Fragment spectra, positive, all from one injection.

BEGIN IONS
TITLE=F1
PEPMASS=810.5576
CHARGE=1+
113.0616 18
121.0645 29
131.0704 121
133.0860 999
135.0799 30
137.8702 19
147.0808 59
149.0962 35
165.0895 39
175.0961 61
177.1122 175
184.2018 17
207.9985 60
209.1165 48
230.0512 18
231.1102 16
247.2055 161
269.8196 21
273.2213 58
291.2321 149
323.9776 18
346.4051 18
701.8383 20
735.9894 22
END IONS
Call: [M+NH4]+ of C41H76O14; a weak lead is CCCCCCCCCc1ccc(OCCOCCOCCOCCOCCOCCOCCOCCOCCOCCOCCOCCOCCO)cc1 or something close to it. Likely class: Phenol ethers. Confidence 0.52. Eluted at 11.3 min.
Chance of each structure for C41H76O14 [M+NH4]+: CCCCCCCCCc1ccc(OCCOCCOCCOCCOCCOCCOCCOCCOCCOCCOCCOCCOCCO)cc1, p=38% | CCC(C)CCC(CC)c1ccc(OCCOCCOCCOCCOCCOCCOCCOCCOCCOCCOCCOCCOCCO)cc1, p=6% | CCCCCCC(C)(C)c1ccc(OCCOCCOCCOCCOCCOCCOCCOCCOCCOCCOCCOCCOCCO)cc1, p=5% | CCCCCC(C)(CC)c1ccc(OCCOCCOCCOCCOCCOCCOCCOCCOCCOCCOCCOCCOCCO)cc1, p=4% | not listed, p=47%
Assigned peaks: 131.0704 C6H11O3+ | 133.0860 C6H13O3+ | 147.0808 C10H11O+ | 175.0961 C8H15O4+ | 177.1122 C8H17O4+ | 209.1165 C12H17O3+ | 247.2055 C17H27O+ | 273.2213 C19H29O+ | 291.2321 C19H31O2+

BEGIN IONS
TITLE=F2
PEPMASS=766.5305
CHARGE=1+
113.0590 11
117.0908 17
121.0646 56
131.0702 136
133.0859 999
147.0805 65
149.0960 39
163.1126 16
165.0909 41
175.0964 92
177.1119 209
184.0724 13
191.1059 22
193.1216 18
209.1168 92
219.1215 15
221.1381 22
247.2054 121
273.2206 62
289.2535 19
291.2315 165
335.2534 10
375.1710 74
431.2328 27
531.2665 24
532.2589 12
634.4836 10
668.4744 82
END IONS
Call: [M+NH4]+ of C39H72O13; a weak lead is CCCCCCCCCc1ccc(OCCOCCOCCOCCOCCOCCOCCOCCOCCOCCOCCOCCO)cc1 or something close to it. Likely class: Phenol ethers. Confidence 0.52. Eluted at 11.6 min.
Chance of each structure for C39H72O13 [M+NH4]+: CCCCCCCCCc1ccc(OCCOCCOCCOCCOCCOCCOCCOCCOCCOCCOCCOCCO)cc1, p=36% | CCC(C)CCC(CC)c1ccc(OCCOCCOCCOCCOCCOCCOCCOCCOCCOCCOCCOCCO)cc1, p=4% | CCCCCCC(C)(C)c1ccc(OCCOCCOCCOCCOCCOCCOCCOCCOCCOCCOCCOCCO)cc1, p=3% | not listed, p=57%
Assigned peaks: 121.0646 C8H9O+ | 131.0702 C6H11O3+ | 133.0859 C6H13O3+ | 147.0805 C10H11O+ | 165.0909 C10H13O2+ | 175.0964 C8H15O4+ | 177.1119 C8H17O4+ | 209.1168 C12H17O3+ | 247.2054 C17H27O+ | 273.2206 C19H29O+ | 291.2315 C19H31O2+ | 668.4744 C37H66NO9+ (C2H10O4 lost)

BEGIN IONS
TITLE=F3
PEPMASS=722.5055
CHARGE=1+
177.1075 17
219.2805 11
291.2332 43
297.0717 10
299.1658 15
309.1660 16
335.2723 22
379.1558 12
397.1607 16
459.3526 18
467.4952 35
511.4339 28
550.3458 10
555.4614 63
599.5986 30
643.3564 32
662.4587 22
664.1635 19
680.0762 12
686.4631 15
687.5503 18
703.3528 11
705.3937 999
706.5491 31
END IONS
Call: The ion is C37H72NO12+. This scan alone may not settle the call. Some main peaks are unassigned, so the spectrum may be mixed. Eluted at 11.8 min.

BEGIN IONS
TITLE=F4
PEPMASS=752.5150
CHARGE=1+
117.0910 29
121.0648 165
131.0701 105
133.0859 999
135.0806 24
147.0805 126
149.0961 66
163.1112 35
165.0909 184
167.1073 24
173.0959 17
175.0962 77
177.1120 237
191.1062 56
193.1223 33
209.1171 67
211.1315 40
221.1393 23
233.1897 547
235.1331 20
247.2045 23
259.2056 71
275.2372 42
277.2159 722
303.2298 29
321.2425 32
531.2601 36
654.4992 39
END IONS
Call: [M+NH4]+ of C38H70O13; a weak lead is CC(C)(C)CC(C)(C)c1ccc(OCCOCCOCCOCCOCCOCCOCCOCCOCCOCCOCCOCCO)cc1 or something close to it. Confidence 0.51. Eluted at 12.1 min.
Chance of each structure for C38H70O13 [M+NH4]+: CC(C)(C)CC(C)(C)c1ccc(OCCOCCOCCOCCOCCOCCOCCOCCOCCOCCOCCOCCO)cc1, p=42% | CCCCCCCCc1ccc(OCCOCCOCCOCCOCCOCCOCCOCCOCCOCCOCCOCCO)cc1, p=17% | not listed, p=41%
Assigned peaks: 121.0648 C8H9O+ | 131.0701 C6H11O3+ | 133.0859 C6H13O3+ | 147.0805 C10H11O+ | 149.0961 C10H13O+ | 165.0909 C10H13O2+ | 175.0962 C8H15O4+ | 177.1120 C8H17O4+ | 191.1062 C12H15O2+ | 209.1171 C12H17O3+ | 233.1897 C16H25O+ | 259.2056 C18H27O+ | 275.2372 C19H31O+ | 277.2159 C18H29O2+

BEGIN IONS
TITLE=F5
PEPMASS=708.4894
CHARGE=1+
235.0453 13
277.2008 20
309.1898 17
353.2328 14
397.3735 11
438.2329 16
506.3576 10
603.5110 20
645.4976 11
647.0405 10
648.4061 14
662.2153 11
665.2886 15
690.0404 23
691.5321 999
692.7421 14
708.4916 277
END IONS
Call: Tentative composition C36H70NO12+. This scan alone may not settle the call. Some main peaks are unassigned, so the spectrum may be mixed. Eluted at 12.2 min.

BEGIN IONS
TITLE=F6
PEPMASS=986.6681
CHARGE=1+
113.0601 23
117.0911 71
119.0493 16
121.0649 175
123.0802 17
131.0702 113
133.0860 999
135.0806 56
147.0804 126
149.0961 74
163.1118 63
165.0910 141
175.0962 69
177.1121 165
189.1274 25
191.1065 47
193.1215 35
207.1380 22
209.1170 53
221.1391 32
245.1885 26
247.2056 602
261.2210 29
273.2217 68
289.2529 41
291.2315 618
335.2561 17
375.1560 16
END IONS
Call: [M+NH4]+ of C49H92O18; best candidate, uncertain: CCCCCCCCCc1ccc(OCCOCCOCCOCCOCCOCCOCCOCCOCCOCCOCCOCCOCCOCCOCCOCCOCCO)cc1. Confidence 0.60. Eluted at 12.6 min.
Chance of each structure for C49H92O18 [M+NH4]+: CCCCCCCCCc1ccc(OCCOCCOCCOCCOCCOCCOCCOCCOCCOCCOCCOCCOCCOCCOCCOCCOCCO)cc1, p=60% | not listed, p=40%
Assigned peaks: 117.0911 C6H13O2+ | 121.0649 C8H9O+ | 131.0702 C6H11O3+ | 133.0860 C6H13O3+ | 135.0806 C9H11O+ | 147.0804 C10H11O+ | 149.0961 C10H13O+ | 163.1118 C11H15O+ | 165.0910 C10H13O2+ | 175.0962 C8H15O4+ | 177.1121 C8H17O4+ | 191.1065 C12H15O2+ | 209.1170 C12H17O3+ | 247.2056 C17H27O+ | 273.2217 C19H29O+ | 289.2529 C20H33O+ | 291.2315 C19H31O2+

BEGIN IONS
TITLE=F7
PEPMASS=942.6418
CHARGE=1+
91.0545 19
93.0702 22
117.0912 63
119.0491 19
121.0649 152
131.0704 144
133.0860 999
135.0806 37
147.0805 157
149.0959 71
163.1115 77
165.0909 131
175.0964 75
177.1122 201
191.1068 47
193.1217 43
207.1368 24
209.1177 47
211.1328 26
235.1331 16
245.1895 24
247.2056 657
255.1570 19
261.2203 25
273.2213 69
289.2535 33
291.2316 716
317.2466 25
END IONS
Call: [M+NH4]+ of C47H88O17; a weak lead is CCCCCCCCCc1ccc(OCCOCCOCCOCCOCCOCCOCCOCCOCCOCCOCCOCCOCCOCCOCCOCCO)cc1 or something close to it. Confidence 0.51. Eluted at 12.7 min.
Chance of each structure for C47H88O17 [M+NH4]+: CCCCCCCCCc1ccc(OCCOCCOCCOCCOCCOCCOCCOCCOCCOCCOCCOCCOCCOCCOCCOCCO)cc1, p=10% | CCCCCC(C)(CC)c1ccc(OCCOCCOCCOCCOCCOCCOCCOCCOCCOCCOCCOCCOCCOCCOCCOCCO)cc1, p=5% | CCCCCCC(C)(C)c1ccc(OCCOCCOCCOCCOCCOCCOCCOCCOCCOCCOCCOCCOCCOCCOCCOCCO)cc1, p=4% | CCCC(C)(CC(C)C)c1ccc(OCCOCCOCCOCCOCCOCCOCCOCCOCCOCCOCCOCCOCCOCCOCCOCCO)cc1, p=3% | not listed, p=78%
Assigned peaks: 117.0912 C6H13O2+ | 121.0649 C8H9O+ | 131.0704 C6H11O3+ | 133.0860 C6H13O3+ | 147.0805 C10H11O+ | 149.0959 C10H13O+ | 163.1115 C11H15O+ | 165.0909 C10H13O2+ | 175.0964 C8H15O4+ | 177.1122 C8H17O4+ | 191.1068 C12H15O2+ | 193.1217 C12H17O2+ | 209.1177 C12H17O3+ | 247.2056 C17H27O+ | 273.2213 C19H29O+ | 291.2316 C19H31O2+

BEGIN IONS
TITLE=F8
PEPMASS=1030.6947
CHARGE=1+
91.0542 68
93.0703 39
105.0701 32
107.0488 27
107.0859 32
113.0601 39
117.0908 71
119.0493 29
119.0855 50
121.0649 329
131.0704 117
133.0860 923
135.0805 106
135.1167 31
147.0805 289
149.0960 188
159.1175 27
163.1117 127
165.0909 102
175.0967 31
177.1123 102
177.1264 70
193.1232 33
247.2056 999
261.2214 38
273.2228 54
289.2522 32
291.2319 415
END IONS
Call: [M+NH4]+ of C51H96O19; best candidate, uncertain: CCCCCCCCCc1ccc(OCCOCCOCCOCCOCCOCCOCCOCCOCCOCCOCCOCCOCCOCCOCCOCCOCCOCCO)cc1. Confidence 0.67. Eluted at 12.7 min.
Chance of each structure for C51H96O19 [M+NH4]+: CCCCCCCCCc1ccc(OCCOCCOCCOCCOCCOCCOCCOCCOCCOCCOCCOCCOCCOCCOCCOCCOCCOCCO)cc1, p=67% | not listed, p=33%
Assigned peaks: 91.0542 C7H7+ | 117.0908 C6H13O2+ | 119.0855 C9H11+ | 121.0649 C8H9O+ | 131.0704 C6H11O3+ | 133.0860 C6H13O3+ | 135.0805 C9H11O+ | 147.0805 C10H11O+ | 149.0960 C10H13O+ | 163.1117 C11H15O+ | 165.0909 C10H13O2+ | 177.1123 C8H17O4+ | 177.1264 C12H17O+ | 247.2056 C17H27O+ | 291.2319 C19H31O2+

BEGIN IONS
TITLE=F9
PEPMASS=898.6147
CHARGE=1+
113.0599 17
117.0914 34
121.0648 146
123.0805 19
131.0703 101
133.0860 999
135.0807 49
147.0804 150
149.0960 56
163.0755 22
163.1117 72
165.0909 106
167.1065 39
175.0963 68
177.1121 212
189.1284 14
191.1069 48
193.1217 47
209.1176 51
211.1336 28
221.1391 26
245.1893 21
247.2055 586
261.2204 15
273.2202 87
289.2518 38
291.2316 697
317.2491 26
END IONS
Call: [M+NH4]+ of C45H84O16; a weak lead is CCCCCCCCCc1ccc(OCCOCCOCCOCCOCCOCCOCCOCCOCCOCCOCCOCCOCCOCCOCCO)cc1 or something close to it. Confidence 0.52. Eluted at 12.7 min.
Chance of each structure for C45H84O16 [M+NH4]+: CCCCCCCCCc1ccc(OCCOCCOCCOCCOCCOCCOCCOCCOCCOCCOCCOCCOCCOCCOCCO)cc1, p=13% | CCCCCC(C)(CC)c1ccc(OCCOCCOCCOCCOCCOCCOCCOCCOCCOCCOCCOCCOCCOCCOCCO)cc1, p=4% | not listed, p=83%
Assigned peaks: 121.0648 C8H9O+ | 131.0703 C6H11O3+ | 133.0860 C6H13O3+ | 135.0807 C9H11O+ | 147.0804 C10H11O+ | 149.0960 C10H13O+ | 163.1117 C11H15O+ | 165.0909 C10H13O2+ | 175.0963 C8H15O4+ | 177.1121 C8H17O4+ | 191.1069 C12H15O2+ | 193.1217 C12H17O2+ | 209.1176 C12H17O3+ | 247.2055 C17H27O+ | 273.2202 C19H29O+ | 291.2316 C19H31O2+

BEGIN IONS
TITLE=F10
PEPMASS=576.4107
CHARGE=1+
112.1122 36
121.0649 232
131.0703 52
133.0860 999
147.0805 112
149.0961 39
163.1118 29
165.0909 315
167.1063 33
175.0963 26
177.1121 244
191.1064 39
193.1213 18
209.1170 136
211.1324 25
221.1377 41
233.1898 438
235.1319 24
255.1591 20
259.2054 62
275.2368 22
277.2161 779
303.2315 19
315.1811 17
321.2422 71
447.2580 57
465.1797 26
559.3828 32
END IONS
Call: [M+NH4]+ of C30H54O9; best candidate, uncertain: Anapoe-X-114, CC(C)(C)CC(C)(C)c1ccc(OCCOCCOCCOCCOCCOCCOCCOCCO)cc1. Likely class: Benzene and substituted derivatives. Confidence 0.61. Eluted at 12.8 min.
Chance of each structure for C30H54O9 [M+NH4]+: Anapoe-X-114, CC(C)(C)CC(C)(C)c1ccc(OCCOCCOCCOCCOCCOCCOCCOCCO)cc1, p=61% | not listed, p=39%
Assigned peaks: 121.0649 C8H9O+ | 131.0703 C6H11O3+ | 133.0860 C6H13O3+ | 147.0805 C10H11O+ | 165.0909 C10H13O2+ | 177.1121 C8H17O4+ | 209.1170 C12H17O3+ | 221.1377 C10H21O5+ | 233.1898 C16H25O+ | 259.2054 C18H27O+ | 277.2161 C18H29O2+ | 447.2580 C22H39O9+

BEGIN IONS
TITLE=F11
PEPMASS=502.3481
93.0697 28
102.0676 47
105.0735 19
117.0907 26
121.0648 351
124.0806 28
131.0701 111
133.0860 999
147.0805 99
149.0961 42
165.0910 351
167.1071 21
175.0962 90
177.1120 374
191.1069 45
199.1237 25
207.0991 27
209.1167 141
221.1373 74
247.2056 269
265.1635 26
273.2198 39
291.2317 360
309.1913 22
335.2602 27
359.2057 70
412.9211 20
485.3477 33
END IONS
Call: By mass alone: 133.0860 C6H13O3+, 131.0701 C6H11O3+, 121.0648 C8H9O+. Eluted at 12.9 min.

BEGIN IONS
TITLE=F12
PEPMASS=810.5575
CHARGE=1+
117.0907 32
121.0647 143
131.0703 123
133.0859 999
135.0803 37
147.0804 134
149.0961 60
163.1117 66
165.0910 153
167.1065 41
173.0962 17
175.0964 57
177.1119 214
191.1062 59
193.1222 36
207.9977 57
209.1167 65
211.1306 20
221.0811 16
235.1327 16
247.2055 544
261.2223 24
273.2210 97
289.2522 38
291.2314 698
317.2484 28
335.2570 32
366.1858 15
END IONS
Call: [M+NH4]+ of C41H76O14; a weak lead is CCCCCCCCCc1ccc(OCCOCCOCCOCCOCCOCCOCCOCCOCCOCCOCCOCCOCCO)cc1 or something close to it. Likely class: Phenol ethers. Confidence 0.53. Eluted at 12.9 min.
Chance of each structure for C41H76O14 [M+NH4]+: CCCCCCCCCc1ccc(OCCOCCOCCOCCOCCOCCOCCOCCOCCOCCOCCOCCOCCO)cc1, p=38% | CCC(C)CCC(CC)c1ccc(OCCOCCOCCOCCOCCOCCOCCOCCOCCOCCOCCOCCOCCO)cc1, p=6% | CCCCCCC(C)(C)c1ccc(OCCOCCOCCOCCOCCOCCOCCOCCOCCOCCOCCOCCOCCO)cc1, p=5% | CCCCCC(C)(CC)c1ccc(OCCOCCOCCOCCOCCOCCOCCOCCOCCOCCOCCOCCOCCO)cc1, p=4% | not listed, p=47%
Assigned peaks: 121.0647 C8H9O+ | 131.0703 C6H11O3+ | 133.0859 C6H13O3+ | 147.0804 C10H11O+ | 149.0961 C10H13O+ | 163.1117 C11H15O+ | 165.0910 C10H13O2+ | 167.1065 C10H15O2+ | 175.0964 C8H15O4+ | 177.1119 C8H17O4+ | 191.1062 C12H15O2+ | 209.1167 C12H17O3+ | 247.2055 C17H27O+ | 273.2210 C19H29O+ | 291.2314 C19H31O2+

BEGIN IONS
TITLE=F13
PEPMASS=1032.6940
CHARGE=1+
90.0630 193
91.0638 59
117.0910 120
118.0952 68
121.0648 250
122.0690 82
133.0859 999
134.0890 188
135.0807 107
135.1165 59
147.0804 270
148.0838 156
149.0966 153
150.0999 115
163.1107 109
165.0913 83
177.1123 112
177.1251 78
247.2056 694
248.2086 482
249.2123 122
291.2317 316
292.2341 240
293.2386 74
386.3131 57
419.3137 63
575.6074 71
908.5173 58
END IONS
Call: By mass alone: 165.0913 C10H13O2+, 149.0966 C10H13O+, 135.1165 C10H15+, 135.0807 C9H11O+, 133.0859 C6H13O3+, 121.0648 C8H9O+, 117.0910 C6H13O2+. Eluted at 12.9 min.

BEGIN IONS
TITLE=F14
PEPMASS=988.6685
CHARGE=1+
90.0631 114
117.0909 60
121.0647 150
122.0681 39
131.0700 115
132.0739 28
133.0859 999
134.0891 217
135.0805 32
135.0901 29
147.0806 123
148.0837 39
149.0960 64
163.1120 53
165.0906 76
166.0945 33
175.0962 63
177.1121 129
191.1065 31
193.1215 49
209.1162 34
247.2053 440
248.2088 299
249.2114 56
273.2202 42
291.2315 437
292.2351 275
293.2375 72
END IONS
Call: By mass alone: 163.1120 C11H15O+, 149.0960 C10H13O+, 133.0859 C6H13O3+, 121.0647 C8H9O+, 117.0909 C6H13O2+. Eluted at 13.0 min.

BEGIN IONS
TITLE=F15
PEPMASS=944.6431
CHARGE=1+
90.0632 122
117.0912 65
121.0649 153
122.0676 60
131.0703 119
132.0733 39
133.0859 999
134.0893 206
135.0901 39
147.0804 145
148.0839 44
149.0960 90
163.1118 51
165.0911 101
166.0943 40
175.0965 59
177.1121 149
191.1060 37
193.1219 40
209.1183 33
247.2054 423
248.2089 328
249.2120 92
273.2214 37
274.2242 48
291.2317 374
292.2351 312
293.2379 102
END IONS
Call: Tentative composition C47H92NO17+. What was isolated is the M+2 isotope of that ion. Confidence 0.56. Eluted at 13.0 min.

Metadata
Source: Homo sapiens
MS platform: LTQ Orbitrap Velos
Time: 0 h
Material: cultured lung cells, lipid extract
Strain: Calu-3
Extract: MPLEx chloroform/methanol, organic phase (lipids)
Treatment: pandemic H1N1 influenza virus (Cal04)
Method: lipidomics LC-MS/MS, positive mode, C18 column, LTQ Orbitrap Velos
Title: Human Calu-3 cell lipidome response to H1N1
MassIVE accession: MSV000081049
